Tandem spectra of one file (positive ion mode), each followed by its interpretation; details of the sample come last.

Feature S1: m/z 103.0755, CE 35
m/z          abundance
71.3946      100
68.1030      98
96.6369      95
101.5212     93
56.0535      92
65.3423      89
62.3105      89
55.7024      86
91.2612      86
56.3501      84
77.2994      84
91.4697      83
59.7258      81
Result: Ion formula probably C5H11O2+. This scan alone may not settle the call. Much of the strong signal is not assigned to this ion. Eluted at 18.5 min.

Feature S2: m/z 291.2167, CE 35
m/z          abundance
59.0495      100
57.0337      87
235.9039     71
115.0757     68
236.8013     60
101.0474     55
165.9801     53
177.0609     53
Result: Ion formula probably C15H31O5+. Much of the strong signal is not assigned to this ion. Eluted at 18.4 min.

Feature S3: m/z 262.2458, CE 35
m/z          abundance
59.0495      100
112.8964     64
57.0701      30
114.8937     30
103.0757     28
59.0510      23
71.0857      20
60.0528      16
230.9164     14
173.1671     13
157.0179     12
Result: Likely formula C15H32O3 ([M+H]+, ion C15H33O3+). Likely class: Organooxygen compounds. What was isolated is the M+1 isotope of that ion. Eluted at 18.5 min.

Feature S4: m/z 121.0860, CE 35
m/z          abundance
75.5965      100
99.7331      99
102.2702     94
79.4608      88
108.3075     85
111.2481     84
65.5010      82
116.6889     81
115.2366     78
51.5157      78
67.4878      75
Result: Ion formula probably C5H13O3+. This scan alone may not settle the call. Much of the strong signal is not assigned to this ion. Eluted at 18.5 min.

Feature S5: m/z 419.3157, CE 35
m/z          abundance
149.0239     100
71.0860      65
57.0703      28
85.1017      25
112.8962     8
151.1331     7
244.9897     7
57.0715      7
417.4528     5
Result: Ranked ion formulas (unconfirmed): C26H43O4+ (68% of fragment height). If C26H43O4+: assigned ions: 149.0239 C8H5O3+, 85.1017 C6H13+, 71.0860 C5H11+, 57.0703 C4H9+. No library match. Eluted at 18.4 min.

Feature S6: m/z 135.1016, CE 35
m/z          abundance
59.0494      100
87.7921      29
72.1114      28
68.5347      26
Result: Likely formula C6H14O3 ([M+H]+, ion C6H15O3+). This scan alone may not settle the call. Eluted at 18.5 min.
Peaks: 59.0494 = C3H7O+ (loss of C3H8O2)
Candidates for C6H14O3 [M+H]+, with the chance of each: 31% 1,2,6-Hexanetriol, OCCCCC(O)CO | 8% Diglyme, COCCOCCOC | 6% poly(propylene glycol) macromolecule, CC(O)COC(C)CO | 55% other

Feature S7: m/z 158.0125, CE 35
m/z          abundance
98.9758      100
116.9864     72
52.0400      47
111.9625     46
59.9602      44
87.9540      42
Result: Likely inorganic or metal-containing ion. Eluted at 18.4 min.

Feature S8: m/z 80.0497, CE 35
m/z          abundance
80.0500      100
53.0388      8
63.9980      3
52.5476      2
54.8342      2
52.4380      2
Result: The ion is C5H6N+. Eluted at 18.6 min.
Peaks: 80.0500 = precursor | 53.0388 = C4H5+ (loss of HCN)

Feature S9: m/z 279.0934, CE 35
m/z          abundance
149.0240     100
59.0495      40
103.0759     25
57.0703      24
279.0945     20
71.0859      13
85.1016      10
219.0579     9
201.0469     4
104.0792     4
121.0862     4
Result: Ion formula probably C18H16OP+. Much of the strong signal is not assigned to this ion. The spectrum may be mixed. Eluted at 18.5 min.

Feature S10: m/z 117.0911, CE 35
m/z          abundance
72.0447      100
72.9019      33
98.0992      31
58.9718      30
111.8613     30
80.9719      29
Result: Likely formula C6H12O2 ([M+H]+, ion C6H13O2+). Much of the strong signal is not assigned to this ion. Eluted at 18.5 min.

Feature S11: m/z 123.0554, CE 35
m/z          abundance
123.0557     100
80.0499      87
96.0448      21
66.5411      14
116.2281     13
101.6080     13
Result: Tentatively Nicotinamide, NC(=O)c1cccnc1 or a related isomer (C6H6N2O, [M+H]+). Likely class: Pyridines and derivatives. Eluted at 18.5 min.
Peaks: 123.0557 = precursor | 96.0448 = C5H6NO+ (loss of HCN) | 80.0499 = C5H6N+ (loss of HNCO)
Candidates for C6H6N2O [M+H]+, with the chance of each: 46% Nicotinamide, NC(=O)c1cccnc1 | 8% Isonicotinamide, NC(=O)c1ccncc1 | 46% other

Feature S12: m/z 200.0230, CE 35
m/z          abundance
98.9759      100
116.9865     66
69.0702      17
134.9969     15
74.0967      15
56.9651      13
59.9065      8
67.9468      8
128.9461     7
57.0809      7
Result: Likely inorganic or metal-containing ion. Eluted at 18.4 min.

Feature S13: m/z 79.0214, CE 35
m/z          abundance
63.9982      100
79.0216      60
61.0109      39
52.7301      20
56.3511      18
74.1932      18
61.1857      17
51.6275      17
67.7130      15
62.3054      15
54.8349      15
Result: Tentatively Dimethyl sulfoxide, C[S+](C)[O-] (C2H6OS, [M+H]+). Eluted at 18.5 min.
Peaks: 79.0216 = precursor | 61.0109 = C2H5S+ (loss of H2O)
Candidates for C2H6OS [M+H]+, with the chance of each: 69% Dimethyl sulfoxide, C[S+](C)[O-] | 31% other

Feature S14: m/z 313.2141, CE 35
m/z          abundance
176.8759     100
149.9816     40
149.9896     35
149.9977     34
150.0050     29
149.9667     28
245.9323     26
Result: The ion is C16H34KO3+. This ion alone may not settle the call. Much of the strong signal is not assigned to this ion. Eluted at 18.5 min.

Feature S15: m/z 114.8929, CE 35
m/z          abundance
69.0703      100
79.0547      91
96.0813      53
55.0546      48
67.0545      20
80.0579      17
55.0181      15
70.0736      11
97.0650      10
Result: Formula: undetermined. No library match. The spectrum may be mixed. Eluted at 18.5 min.

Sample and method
Sample origin: Vibrio cholerae
Acquired on: Thermo Fusion Orbitrap
Study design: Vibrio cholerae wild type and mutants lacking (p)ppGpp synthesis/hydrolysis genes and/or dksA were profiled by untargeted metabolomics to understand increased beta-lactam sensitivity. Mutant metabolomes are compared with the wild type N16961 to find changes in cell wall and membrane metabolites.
Strain: N16961 background
Material: bacterial cells
Method: hilic pos
This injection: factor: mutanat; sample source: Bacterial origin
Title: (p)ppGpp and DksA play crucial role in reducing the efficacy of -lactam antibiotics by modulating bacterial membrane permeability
